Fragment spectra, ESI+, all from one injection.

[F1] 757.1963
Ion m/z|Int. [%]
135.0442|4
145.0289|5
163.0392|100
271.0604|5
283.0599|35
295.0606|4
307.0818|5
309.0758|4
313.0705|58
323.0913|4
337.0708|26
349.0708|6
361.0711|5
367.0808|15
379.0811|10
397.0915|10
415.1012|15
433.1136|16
[M+H]+ of C36H36O18; a weak lead is O=C(C=Cc1ccc(O)c(O)c1)OCC1OC(OC2C(c3c(O)cc4oc(-c5ccc(O)cc5)cc(=O)c4c3O)OC(CO)C(O)C2O)C(O)C(O)C1O or something close to it. Retention time: 157 s.
Peak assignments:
- 135.0442 = C8H7O2+
- 145.0289 = C9H5O2+
- 163.0392 = C9H7O3+
- 271.0604 = C15H11O5+
- 283.0599 = C16H11O5+
- 295.0606 = C17H11O5+
- 307.0818 = C15H15O7+
- 309.0758 = C18H13O5+
- 313.0705 = C17H13O6+
- 323.0913 = C19H15O5+
- 337.0708 = C19H13O6+
- 349.0708 = C20H13O6+
- 361.0711 = C21H13O6+
- 367.0808 = C20H15O7+
- 379.0811 = C21H15O7+
- 397.0915 = C21H17O8+
- 415.1012 = C21H19O9+
- 433.1136 = C21H21O10+
Possible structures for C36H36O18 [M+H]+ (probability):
- O=C(C=Cc1ccc(O)c(O)c1)OCC1OC(OC2C(c3c(O)cc4oc(-c5ccc(O)cc5)cc(=O)c4c3O)OC(CO)C(O)C2O)C(O)C(O)C1O: 23%
- Isovitexin 7-O-(6'''-caffeoyl)-glucopyranoside, O=C(C=Cc1ccc(O)c(O)c1)OCC1OC(Oc2cc3oc(-c4ccc(O)cc4)cc(=O)c3c(O)c2C2OC(CO)C(O)C(O)C2O)C(O)C(O)C1O: 8%
- something else: 69%

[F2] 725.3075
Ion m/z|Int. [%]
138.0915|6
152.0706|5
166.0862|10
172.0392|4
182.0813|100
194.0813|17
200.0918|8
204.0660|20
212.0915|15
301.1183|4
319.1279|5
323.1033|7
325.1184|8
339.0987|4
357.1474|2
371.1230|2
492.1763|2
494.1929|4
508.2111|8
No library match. Candidate ion formulas, none certain: C41H45N2O10+ (97% of fragment height). Small ions: 152.0706 C8H10NO2+, 138.0915 C8H12NO+. Retention time: 164 s.

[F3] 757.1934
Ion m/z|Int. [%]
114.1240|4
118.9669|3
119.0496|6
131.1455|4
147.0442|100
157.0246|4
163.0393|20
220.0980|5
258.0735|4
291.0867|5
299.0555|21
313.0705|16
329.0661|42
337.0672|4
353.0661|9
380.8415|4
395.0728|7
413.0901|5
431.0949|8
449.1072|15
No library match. Candidate ion formulas, none certain: C31H37N2O20+ (85% of fragment height). If C31H37N2O20+: main product ions: 449.1072 C21H21O11+, 431.0949 C16H19N2O12+, 395.0728 C16H15N2O10+, 353.0661 C19H13O7+, 337.0672 C14H13N2O8+, 329.0661 C17H13O7+, 313.0705 C17H13O6+, 299.0555 C16H11O6+, 291.0867 C15H15O6+, 163.0393 C9H7O3+, 157.0246 C5H5N2O4+, 147.0442 C9H7O2+, 119.0496 C8H7O+. Retention time: 149 s.

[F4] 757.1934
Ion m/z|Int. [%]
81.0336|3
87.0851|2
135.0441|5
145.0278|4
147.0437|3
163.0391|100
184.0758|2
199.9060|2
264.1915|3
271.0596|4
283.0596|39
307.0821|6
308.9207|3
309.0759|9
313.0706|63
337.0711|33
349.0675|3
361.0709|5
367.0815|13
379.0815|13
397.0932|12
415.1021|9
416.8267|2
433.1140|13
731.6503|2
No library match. Candidate ion formulas, none certain: C31H37N2O20+ (95% of fragment height); C34H38NaO18+ (95% of fragment height). If C31H37N2O20+: peaks explained: 433.1140 C21H21O10+, 415.1021 C21H19O9+, 379.0815 C21H15O7+, 367.0815 C20H15O7+, 361.0709 C21H13O6+, 337.0711 C19H13O6+, 313.0706 C17H13O6+, 309.0759 C18H13O5+, 307.0821 C15H15O7+, 283.0596 C16H11O5+, 163.0391 C9H7O3+, 135.0441 C8H7O2+. Retention time: 160 s.

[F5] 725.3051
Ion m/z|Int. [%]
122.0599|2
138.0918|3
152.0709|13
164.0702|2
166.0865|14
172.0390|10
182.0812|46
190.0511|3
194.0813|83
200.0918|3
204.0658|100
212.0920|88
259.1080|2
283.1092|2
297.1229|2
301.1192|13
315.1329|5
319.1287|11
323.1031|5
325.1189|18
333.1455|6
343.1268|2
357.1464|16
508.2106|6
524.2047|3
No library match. No formula scored well. Small ions: 166.0865 C9H12NO2+, 152.0709 C8H10NO2+. Retention time: 162 s.

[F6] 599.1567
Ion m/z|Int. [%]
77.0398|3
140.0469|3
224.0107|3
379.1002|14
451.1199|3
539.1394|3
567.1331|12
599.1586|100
C24H32NaO16+; most likely C24H32O16 as [M+Na]+. No structure assigned. This scan alone may not settle the call. Retention time: 153 s.
Peak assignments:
- 140.0469 = C7H8O3+•
- 379.1002 = C16H20NaO9+
- 451.1199 = C19H24NaO11+
- 539.1394 = C24H27O14+ (H5NaO2 lost)
- 567.1331 = C23H28NaO15+ (CH4O lost)
- 599.1586 = precursor

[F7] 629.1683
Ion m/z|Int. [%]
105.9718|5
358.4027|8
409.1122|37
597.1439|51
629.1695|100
Best ion formula, uncertain: C25H34NaO17+. This scan alone may not settle the call. Retention time: 142 s.
Peak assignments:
- 409.1122 = C19H21O10+
- 597.1439 = C24H30NaO16+ (CH4O lost)
- 629.1695 = precursor

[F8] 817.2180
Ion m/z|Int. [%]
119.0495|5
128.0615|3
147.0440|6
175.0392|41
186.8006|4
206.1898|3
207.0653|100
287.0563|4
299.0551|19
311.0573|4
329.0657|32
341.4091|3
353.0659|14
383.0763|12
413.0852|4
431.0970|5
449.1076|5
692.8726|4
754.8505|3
[M+H]+ of C38H40O20; a weak lead is 7-O-(6-sinapoylglucosyl)isoorientin, COc1cc(C=CC(=O)OCC2OC(Oc3cc4oc(-c5ccc(O)c(O)c5)cc(=O)c4c(O)c3C3OC(CO)C(O)C(O)C3O)C(O)C(O)C2O)cc(OC)c1O or something close to it. Likely class: Flavonoids. Retention time: 146 s.
Peak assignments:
- 119.0495 = C8H7O+
- 147.0440 = C9H7O2+
- 175.0392 = C10H7O3+
- 207.0653 = C11H11O4+
- 299.0551 = C16H11O6+
- 329.0657 = C17H13O7+
- 353.0659 = C19H13O7+
- 383.0763 = C20H15O8+
- 431.0970 = C21H19O10+
- 449.1076 = C21H21O11+
Possible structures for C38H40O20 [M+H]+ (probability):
- 7-O-(6-sinapoylglucosyl)isoorientin, COc1cc(C=CC(=O)OCC2OC(Oc3cc4oc(-c5ccc(O)c(O)c5)cc(=O)c4c(O)c3C3OC(CO)C(O)C(O)C3O)C(O)C(O)C2O)cc(OC)c1O: 27%
- something else: 73%

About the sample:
Source: Cucumis melo
Instrument: Q Exactive
This injection: material: leaf 3; treatment: Pseudomonas 3610
Study: bacterized plants
MassIVE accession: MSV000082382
